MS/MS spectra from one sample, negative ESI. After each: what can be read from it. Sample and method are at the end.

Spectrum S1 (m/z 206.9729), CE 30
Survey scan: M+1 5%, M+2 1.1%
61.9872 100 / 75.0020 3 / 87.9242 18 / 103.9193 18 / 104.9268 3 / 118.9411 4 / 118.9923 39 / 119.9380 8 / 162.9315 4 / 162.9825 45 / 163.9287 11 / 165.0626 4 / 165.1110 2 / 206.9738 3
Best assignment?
Likely inorganic or metal-containing ion. (p = 0.80). Observed at 284 s.

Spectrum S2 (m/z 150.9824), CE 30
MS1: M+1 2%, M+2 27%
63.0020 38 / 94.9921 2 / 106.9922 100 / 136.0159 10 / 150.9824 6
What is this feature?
Tentative composition C2H3N2O4S-. (p = 0.64). Observed at 280 s.

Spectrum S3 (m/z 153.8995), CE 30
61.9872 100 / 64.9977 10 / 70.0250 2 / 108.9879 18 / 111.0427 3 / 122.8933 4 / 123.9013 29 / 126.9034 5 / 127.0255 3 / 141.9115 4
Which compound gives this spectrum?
Likely inorganic or metal-containing ion. (p = 0.80). Observed at 282 s.

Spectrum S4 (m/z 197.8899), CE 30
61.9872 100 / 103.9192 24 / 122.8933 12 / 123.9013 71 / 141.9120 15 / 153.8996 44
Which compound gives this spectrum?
Likely inorganic or metal-containing ion. (p = 0.80). Observed at 287 s.

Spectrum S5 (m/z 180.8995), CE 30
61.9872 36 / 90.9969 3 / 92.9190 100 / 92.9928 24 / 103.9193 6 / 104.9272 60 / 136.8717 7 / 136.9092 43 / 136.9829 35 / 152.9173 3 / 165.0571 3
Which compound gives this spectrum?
Likely inorganic or metal-containing ion. (p = 0.80) The spectrum may be mixed. Observed at 286 s.

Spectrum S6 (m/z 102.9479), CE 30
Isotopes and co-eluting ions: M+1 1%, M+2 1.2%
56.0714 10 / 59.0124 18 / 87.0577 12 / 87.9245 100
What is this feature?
Likely inorganic or metal-containing ion. A better scan would help confirm this. (p = 0.78). Observed at 283 s.

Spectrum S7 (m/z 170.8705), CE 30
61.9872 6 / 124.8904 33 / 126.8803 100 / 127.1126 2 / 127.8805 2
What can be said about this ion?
Likely inorganic or metal-containing ion. (p = 0.80) The spectrum may be mixed. Observed at 283 s.

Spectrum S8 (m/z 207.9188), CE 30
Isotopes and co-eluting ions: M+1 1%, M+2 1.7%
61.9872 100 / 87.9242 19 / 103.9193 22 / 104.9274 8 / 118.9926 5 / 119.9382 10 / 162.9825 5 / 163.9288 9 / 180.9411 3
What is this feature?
Likely inorganic or metal-containing ion. (p = 0.80). Observed at 280 s.

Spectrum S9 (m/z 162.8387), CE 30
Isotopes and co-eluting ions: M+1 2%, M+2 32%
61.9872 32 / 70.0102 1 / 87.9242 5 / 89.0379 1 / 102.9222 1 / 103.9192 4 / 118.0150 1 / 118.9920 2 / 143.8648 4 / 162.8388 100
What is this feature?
Likely inorganic or metal-containing ion. (p = 0.80). Observed at 282 s.

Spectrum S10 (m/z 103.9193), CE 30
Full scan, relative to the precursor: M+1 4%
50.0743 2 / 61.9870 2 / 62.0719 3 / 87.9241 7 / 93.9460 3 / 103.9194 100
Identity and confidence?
Likely inorganic or metal-containing ion. (p = 0.65). Observed at 283 s.

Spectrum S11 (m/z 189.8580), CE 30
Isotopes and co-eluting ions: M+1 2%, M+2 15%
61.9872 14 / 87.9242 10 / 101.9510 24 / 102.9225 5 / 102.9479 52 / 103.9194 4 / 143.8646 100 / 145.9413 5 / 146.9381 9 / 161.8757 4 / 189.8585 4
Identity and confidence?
Likely inorganic or metal-containing ion. (p = 0.80). Observed at 284 s.

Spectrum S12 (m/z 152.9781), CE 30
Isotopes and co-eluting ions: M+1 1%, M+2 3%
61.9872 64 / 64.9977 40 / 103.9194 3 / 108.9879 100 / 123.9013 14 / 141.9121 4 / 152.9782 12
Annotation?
Likely inorganic or metal-containing ion. (p = 0.80). Observed at 286 s.

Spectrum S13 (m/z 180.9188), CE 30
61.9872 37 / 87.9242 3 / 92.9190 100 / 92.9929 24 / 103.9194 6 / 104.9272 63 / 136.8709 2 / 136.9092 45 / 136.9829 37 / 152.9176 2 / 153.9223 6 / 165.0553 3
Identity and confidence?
Likely inorganic or metal-containing ion. (p = 0.80) The spectrum may be mixed. Observed at 286 s.

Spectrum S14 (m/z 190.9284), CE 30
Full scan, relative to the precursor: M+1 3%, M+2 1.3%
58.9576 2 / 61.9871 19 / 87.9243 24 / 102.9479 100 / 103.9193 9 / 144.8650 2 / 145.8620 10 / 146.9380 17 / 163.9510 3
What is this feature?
Likely inorganic or metal-containing ion. (p = 0.80). Observed at 284 s.

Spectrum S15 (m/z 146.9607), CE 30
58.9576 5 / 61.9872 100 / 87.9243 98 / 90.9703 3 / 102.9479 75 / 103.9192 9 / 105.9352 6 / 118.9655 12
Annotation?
Likely inorganic or metal-containing ion. (p = 0.80) The spectrum may be mixed. Observed at 282 s.

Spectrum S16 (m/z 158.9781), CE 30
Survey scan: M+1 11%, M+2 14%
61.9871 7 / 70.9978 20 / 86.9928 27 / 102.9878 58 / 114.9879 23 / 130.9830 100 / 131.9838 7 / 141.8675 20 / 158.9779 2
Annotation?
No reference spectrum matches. No confident formula. Mass differences fit CO to 130.9830, CO2 to 114.9879. Observed at 282 s.

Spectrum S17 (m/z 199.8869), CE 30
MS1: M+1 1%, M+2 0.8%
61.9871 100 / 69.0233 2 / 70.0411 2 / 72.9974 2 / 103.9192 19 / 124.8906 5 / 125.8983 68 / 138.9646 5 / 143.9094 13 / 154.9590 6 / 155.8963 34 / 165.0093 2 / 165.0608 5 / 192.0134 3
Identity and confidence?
Likely inorganic or metal-containing ion. (p = 0.80). Observed at 283 s.

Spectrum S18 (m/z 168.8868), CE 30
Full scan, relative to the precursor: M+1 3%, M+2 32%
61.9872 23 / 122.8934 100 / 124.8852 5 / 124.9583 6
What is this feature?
Likely inorganic or metal-containing ion. (p = 0.80). Observed at 281 s.

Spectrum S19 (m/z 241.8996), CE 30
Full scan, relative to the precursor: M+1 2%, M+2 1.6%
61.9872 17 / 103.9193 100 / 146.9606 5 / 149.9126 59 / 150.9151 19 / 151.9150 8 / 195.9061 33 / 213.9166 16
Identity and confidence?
Likely inorganic or metal-containing ion. (p = 0.80). Observed at 287 s.

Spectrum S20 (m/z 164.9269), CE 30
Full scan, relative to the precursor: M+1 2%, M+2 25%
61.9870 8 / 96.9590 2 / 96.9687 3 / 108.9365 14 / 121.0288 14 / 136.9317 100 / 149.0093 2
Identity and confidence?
Likely inorganic or metal-containing ion. (p = 0.80). Observed at 281 s.

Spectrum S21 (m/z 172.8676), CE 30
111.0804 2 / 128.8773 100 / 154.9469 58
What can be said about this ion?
Likely inorganic or metal-containing ion. A better scan would help confirm this. (p = 0.78) The spectrum may be mixed. Observed at 285 s.

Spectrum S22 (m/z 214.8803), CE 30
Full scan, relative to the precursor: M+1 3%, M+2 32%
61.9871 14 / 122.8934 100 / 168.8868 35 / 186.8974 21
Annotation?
Likely inorganic or metal-containing ion. (p = 0.80). Observed at 281 s.

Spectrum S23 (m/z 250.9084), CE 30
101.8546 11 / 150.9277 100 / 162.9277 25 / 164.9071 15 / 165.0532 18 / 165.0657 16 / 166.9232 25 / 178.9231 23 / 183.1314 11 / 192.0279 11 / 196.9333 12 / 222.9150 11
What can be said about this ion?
Likely inorganic or metal-containing ion. (p = 0.80). Observed at 285 s.

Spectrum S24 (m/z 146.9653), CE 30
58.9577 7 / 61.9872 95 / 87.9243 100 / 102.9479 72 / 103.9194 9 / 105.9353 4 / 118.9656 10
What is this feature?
Likely inorganic or metal-containing ion. (p = 0.80) The spectrum may be mixed. Observed at 282 s.

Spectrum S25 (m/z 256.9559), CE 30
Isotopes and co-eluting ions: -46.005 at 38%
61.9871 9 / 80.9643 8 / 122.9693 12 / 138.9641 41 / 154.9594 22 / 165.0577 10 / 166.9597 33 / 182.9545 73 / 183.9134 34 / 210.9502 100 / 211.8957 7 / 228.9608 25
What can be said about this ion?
Likely inorganic or metal-containing ion. (p = 0.80). Observed at 282 s.

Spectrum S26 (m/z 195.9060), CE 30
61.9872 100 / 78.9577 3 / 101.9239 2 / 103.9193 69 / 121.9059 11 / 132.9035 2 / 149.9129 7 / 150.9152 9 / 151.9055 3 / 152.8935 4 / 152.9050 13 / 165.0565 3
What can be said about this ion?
Likely inorganic or metal-containing ion. (p = 0.80) The spectrum may be mixed. Observed at 284 s.

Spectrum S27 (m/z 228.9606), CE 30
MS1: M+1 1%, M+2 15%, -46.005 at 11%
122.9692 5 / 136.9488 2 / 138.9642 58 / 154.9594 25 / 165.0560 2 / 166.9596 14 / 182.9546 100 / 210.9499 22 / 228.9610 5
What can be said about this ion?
Likely inorganic or metal-containing ion. (p = 0.80). Observed at 283 s.

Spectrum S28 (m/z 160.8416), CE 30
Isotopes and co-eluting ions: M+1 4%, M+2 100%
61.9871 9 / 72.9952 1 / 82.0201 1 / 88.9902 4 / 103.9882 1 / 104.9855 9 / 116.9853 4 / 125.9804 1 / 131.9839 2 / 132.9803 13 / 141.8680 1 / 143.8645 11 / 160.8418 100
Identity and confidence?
Likely inorganic or metal-containing ion. (p = 0.80). Observed at 282 s.

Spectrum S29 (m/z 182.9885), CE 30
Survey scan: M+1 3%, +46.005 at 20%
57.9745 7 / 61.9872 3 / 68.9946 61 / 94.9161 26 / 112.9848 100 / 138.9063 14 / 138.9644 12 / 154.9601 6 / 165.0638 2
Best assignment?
Likely inorganic or metal-containing ion. (p = 0.80). Observed at 286 s.

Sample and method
Sample origin: Homo sapiens
Mass spectrometer: Thermo Q Exactive Orbitrap
Preparation in this study: Cells detached with trypsin, extracted in 80% methanol, sonicated 30 min at 4 C, kept at -20 C for 1 h; supernatant analysed by reversed-phase UHPLC (HSS T3) ESI-MS/MS on Q Exactive, positive and negative mode.
This injection: material: cultured cells; method: negative mode, reversed phase; treatment: normoxia (control); time: 24 h; strain: T24 bladder cancer cell line
Data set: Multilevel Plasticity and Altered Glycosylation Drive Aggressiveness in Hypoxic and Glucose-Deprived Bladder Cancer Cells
